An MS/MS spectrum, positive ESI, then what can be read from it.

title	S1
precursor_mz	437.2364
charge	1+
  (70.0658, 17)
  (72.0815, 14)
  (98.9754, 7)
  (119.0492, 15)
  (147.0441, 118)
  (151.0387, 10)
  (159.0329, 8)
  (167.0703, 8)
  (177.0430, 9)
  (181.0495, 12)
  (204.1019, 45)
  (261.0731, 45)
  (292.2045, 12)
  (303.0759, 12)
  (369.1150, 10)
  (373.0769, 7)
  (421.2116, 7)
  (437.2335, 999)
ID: Fragments with one fitting formula: 72.0815 C4H10N+, 70.0658 C4H8N+. The spectrum may be mixed. Eluted at 324 s. Energy setting: 40.

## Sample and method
Sample origin: Triticum aestivum
Mass spectrometer: Thermo Q Exactive HF-X Orbitrap
Material: grain
Method: positive polarity, C18
Strain: Zhoumai 22
Extract: 80% methanol
Sample: cultivar: ZM22; chromatography: Reversed phase; Thermo Hypersil GOLD C18 (100 x 2.1mm, 1.9um)
Title: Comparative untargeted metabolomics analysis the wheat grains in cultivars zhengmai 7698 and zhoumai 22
